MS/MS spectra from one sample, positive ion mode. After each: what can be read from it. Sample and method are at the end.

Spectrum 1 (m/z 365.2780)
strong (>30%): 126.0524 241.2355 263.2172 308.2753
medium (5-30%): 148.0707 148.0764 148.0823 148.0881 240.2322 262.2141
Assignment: Ion formula C19H38N2NaO3+; adduct and structure open. A better scan would help confirm this. Elutes at 13.1 min.

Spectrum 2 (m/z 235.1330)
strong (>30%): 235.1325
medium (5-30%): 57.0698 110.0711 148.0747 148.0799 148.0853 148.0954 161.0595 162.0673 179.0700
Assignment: Precursor loses C4H8 to 179.0700. Small ions: 57.0698 C4H9+. Elutes at 14.5 min.

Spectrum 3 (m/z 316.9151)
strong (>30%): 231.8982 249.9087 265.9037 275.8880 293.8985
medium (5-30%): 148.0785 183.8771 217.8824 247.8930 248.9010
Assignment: Reads as inorganic or metal-containing ion. Estimated probability 0.80. Elutes at 13.1 min.

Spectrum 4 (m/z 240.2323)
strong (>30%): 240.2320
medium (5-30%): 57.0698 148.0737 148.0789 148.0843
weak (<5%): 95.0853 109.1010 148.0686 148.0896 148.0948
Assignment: Best ion formula, uncertain: C15H30NO+. A better scan would help confirm this. Elutes at 13.9 min.

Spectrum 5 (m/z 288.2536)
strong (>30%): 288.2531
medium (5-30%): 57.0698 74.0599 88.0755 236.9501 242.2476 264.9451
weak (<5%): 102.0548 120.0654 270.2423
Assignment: Precursor loses CH2O2 to 242.2476. Likely CCCCCCCCCCCCCNC(CO)C(=O)O or a close isomer (C16H33NO3, [M+H]+). Estimated probability 0.73. Elutes at 13.2 min.
Candidates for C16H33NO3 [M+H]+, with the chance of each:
- 2-[dodecyl(2-hydroxyethyl)amino]acetic acid, CCCCCCCCCCCCN(CCO)CC(=O)O: 0.30
- CCCCCCCCCCCCCNC(CO)C(=O)O: 0.11
- 2-(dodecylamino)-4-hydroxybutanoic acid, CCCCCCCCCCCCNC(CCO)C(=O)O: 0.03
- other: 0.56

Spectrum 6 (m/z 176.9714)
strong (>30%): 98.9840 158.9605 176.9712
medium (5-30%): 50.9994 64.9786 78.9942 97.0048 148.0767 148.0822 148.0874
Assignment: Precursor loses H2O to 158.9605. Tentatively Medronic acid, O=P(O)(O)CP(=O)(O)O (CH6O6P2, [M+H]+). Class: Organic phosphonic acids and derivatives. Estimated probability 0.61. Elutes at 13.4 min.
Candidates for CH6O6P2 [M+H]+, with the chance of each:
- Medronic acid, O=P(O)(O)CP(=O)(O)O: 0.61
- other: 0.39

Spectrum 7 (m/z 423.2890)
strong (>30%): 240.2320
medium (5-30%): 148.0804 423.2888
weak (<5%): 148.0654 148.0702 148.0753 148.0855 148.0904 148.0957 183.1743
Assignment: Likely CCCCCCCCCCCC(=O)NCCC[N+](C)(C)CC(O)CS(=O)(=O)[O-] or a close isomer (C20H42N2O5S, [M+H]+). Estimated probability 0.77. Elutes at 13.6 min.
Candidates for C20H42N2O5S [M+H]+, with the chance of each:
- CCCCCCCCCCCC(=O)NCCC[N+](C)(C)CC(O)CS(=O)(=O)[O-]: 0.77
- other: 0.23

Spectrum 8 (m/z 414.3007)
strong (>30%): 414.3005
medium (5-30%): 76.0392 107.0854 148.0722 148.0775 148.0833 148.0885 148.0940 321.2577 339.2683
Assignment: Precursor loses C2H5NO2 to 339.2683. Best ion formula, uncertain: C26H40NO3+. Estimated probability 0.57. Elutes at 13.8 min.
Candidates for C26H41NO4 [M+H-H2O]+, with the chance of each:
- CC(CCC(=O)NCC(=O)O)C1CCC2C3CC=C4CC(O)CCC4(C)C3CCC12C: 0.30
- other: 0.70

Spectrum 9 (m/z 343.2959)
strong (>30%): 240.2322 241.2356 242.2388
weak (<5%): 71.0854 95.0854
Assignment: Ion formula C19H39N2O3+; adduct and structure open. Much of the strong signal is not assigned to this ion. Elutes at 13.1 min.

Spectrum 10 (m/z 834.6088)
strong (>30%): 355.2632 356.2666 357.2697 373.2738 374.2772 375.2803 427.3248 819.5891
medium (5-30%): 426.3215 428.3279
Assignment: Best ion formula, uncertain: C48H84NO10+. Elutes at 13.5 min.

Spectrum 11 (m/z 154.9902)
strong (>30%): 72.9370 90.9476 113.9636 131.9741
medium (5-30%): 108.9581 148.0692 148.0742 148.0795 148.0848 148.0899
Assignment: Reads as inorganic or metal-containing ion. Estimated probability 0.80. Elutes at 14.4 min.

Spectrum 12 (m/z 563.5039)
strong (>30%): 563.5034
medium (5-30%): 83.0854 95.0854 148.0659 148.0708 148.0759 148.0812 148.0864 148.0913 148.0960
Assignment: Best ion formula, uncertain: C36H67O4+. The call may need more than this one scan. Elutes at 14.4 min.

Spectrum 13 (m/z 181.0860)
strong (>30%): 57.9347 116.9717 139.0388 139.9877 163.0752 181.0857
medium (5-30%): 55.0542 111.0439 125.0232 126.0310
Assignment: Precursor loses H2O to 163.0752, C3H6 to 139.0388, C4H8 to 125.0232. Ion C10H13O3+, likely [M+H]+ of C10H12O3; structure open. Much of the strong signal is not assigned to this ion. Elutes at 14.4 min.

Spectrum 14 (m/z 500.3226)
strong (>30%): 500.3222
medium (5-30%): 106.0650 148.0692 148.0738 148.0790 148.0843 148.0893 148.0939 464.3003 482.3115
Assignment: Precursor loses H2O to 482.3115, 2 H2O to 464.3003. Small ions: 106.0650 C7H8N+. Elutes at 13.9 min.

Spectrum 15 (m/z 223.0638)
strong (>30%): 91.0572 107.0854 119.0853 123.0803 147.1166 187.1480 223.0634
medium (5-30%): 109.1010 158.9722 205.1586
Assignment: Small ions: 119.0853 C9H11+, 107.0854 C8H11+. Elutes at 14.5 min.

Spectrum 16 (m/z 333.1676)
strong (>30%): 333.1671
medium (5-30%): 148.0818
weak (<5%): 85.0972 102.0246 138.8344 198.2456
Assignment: Best ion formula, uncertain: C17H26NaO5+. Another ion of the same compound would help confirm this. Elutes at 13.7 min.

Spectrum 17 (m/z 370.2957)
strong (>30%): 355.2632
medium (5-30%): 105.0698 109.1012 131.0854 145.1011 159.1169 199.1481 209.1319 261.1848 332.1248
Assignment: Best ion formula, uncertain: C21H40NO4+. The call may need more than this one scan. Much of the strong signal is not assigned to this ion. Elutes at 14.4 min.

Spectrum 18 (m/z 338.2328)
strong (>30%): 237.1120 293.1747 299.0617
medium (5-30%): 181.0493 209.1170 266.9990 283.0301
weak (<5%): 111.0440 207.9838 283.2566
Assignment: Precursor loses C2H7N to 293.1747. Best ion formula, uncertain: C19H32NO4+. Estimated probability 0.65. Elutes at 14.5 min.

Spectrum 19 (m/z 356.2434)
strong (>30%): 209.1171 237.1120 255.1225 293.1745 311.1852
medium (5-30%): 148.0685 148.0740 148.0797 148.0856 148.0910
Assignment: Precursor loses C2H7N to 311.1852. Best ion formula, uncertain: C19H34NO5+. The call may need more than this one scan. Estimated probability 0.77. Elutes at 13.7 min.

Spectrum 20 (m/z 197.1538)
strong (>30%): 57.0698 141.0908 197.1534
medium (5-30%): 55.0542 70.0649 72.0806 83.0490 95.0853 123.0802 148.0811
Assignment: Precursor loses C4H8 to 141.0908. Small ions: 141.0908 C8H13O2+, 123.0802 C8H11O+, 95.0853 C7H11+, 83.0490 C5H7O+, 57.0698 C4H9+, 55.0542 C4H7+. Elutes at 14.4 min.

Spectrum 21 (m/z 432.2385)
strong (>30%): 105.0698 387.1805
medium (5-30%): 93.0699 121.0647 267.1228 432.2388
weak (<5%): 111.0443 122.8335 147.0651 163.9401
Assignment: Precursor loses C2H7N to 387.1805. Best ion formula, uncertain: C24H34NO6+. Estimated probability 0.85. Elutes at 13.4 min.

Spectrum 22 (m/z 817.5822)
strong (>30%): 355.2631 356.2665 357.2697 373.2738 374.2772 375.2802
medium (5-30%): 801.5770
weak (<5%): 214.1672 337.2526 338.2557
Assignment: Ion formula C48H81O10+; adduct and structure open. A better scan would help confirm this. Much of the strong signal is not assigned to this ion. Elutes at 13.4 min.

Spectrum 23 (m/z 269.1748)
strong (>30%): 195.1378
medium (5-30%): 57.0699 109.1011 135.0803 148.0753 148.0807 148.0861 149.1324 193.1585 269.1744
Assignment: Ion C15H25O4+, likely [M+H]+ of C15H24O4; structure open. Estimated probability 0.86. Elutes at 14.2 min.

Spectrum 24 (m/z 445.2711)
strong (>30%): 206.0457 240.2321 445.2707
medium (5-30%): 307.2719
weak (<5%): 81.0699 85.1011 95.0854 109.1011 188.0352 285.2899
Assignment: Likely CCCCCCCCCCCC(=O)NCCC[N+](C)(C)CC(O)CS(=O)(=O)[O-] or a close isomer (C20H42N2O5S, [M+Na]+). Class: Fatty Acyls. Estimated probability 0.78. Elutes at 13.2 min.
Candidates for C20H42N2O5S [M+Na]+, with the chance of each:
- CCCCCCCCCCCC(=O)NCCC[N+](C)(C)CC(O)CS(=O)(=O)[O-]: 0.78
- other: 0.22

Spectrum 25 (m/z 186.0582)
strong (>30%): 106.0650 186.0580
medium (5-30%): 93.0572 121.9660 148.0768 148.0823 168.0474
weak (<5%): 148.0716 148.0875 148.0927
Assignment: Precursor loses H2O to 168.0474. Small ions: 106.0650 C7H8N+. Tentative formulas, best first: C8H12NO2S+ 0.44. Elutes at 13.9 min.

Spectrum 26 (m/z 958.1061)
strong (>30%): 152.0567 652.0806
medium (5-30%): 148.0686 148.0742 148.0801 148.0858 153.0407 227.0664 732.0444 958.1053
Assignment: Best ion formula, uncertain: C28H35N9O23P3+. Estimated probability 0.74. Elutes at 13.1 min.

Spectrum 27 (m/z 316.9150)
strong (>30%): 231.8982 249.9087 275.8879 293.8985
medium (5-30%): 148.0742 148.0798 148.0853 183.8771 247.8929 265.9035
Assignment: Reads as inorganic or metal-containing ion. Estimated probability 0.80. Elutes at 13.6 min.

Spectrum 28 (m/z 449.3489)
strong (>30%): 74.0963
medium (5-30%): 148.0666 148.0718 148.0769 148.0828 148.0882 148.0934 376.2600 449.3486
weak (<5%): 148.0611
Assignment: Small ions: 74.0963 C4H12N+. Tentative formulas, best first: C25H45N4O3+ 0.10. Elutes at 13.8 min.

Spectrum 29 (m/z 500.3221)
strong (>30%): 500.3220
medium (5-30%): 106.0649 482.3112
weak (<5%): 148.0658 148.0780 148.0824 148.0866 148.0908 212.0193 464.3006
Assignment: Precursor loses H2O to 482.3112, 2 H2O to 464.3006. Best ion formula, uncertain: C26H46NO8+. Elutes at 14.2 min.

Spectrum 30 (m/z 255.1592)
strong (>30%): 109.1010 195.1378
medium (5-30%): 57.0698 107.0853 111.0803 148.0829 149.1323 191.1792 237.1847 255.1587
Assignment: Precursor loses C2H4O2 to 195.1378, C6H10O4 to 109.1010. Ion C14H23O4+, likely [M+H]+ of C14H22O4; structure open. Estimated probability 0.86. Elutes at 13.6 min.

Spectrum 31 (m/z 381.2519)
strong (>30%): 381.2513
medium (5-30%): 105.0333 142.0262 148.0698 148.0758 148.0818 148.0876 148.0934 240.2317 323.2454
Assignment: Best ion formula, uncertain: C22H34N2NaO2+. A better scan would help confirm this. Estimated probability 0.73. Elutes at 13.1 min.
Candidates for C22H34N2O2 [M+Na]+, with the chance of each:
- Ipenoxazone, CC(C)CC1C(c2ccccc2)OC(=O)N1CCCN1CCCCCC1: 0.22
- other: 0.78

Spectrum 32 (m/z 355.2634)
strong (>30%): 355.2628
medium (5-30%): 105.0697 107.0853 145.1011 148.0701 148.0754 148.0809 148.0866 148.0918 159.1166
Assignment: Best ion formula, uncertain: C24H35O2+. Estimated probability 0.86. Elutes at 13.6 min.

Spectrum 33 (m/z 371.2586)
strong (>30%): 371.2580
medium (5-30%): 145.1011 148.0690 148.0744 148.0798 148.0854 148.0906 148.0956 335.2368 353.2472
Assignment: Precursor loses H2O to 353.2472, 2 H2O to 335.2368. Ion formula C24H35O3+; adduct and structure open. A better scan would help confirm this. Estimated probability 0.95. Elutes at 13.3 min.

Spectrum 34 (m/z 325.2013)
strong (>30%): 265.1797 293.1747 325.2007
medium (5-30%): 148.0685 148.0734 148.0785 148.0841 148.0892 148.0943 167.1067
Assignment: Precursor loses CH4O to 293.1747, C2H4O2 to 265.1797. Ion C18H29O5+, likely [M+H]+ of C18H28O5; structure open. Estimated probability 0.85. Elutes at 14.0 min.

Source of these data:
Sample origin: Escherichia coli
Acquired on: Orbitrap Fusion Lumos
Preparation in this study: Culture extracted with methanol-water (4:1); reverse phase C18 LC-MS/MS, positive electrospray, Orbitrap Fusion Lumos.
Material: bacterial culture
Strain: BL21(DE3)
Extract: methanol-water (4:1)
Genotype: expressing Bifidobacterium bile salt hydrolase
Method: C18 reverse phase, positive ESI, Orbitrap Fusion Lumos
Bile acid set: unconjugated (CD)
Treatment: cholic acid and deoxycholic acid
Project: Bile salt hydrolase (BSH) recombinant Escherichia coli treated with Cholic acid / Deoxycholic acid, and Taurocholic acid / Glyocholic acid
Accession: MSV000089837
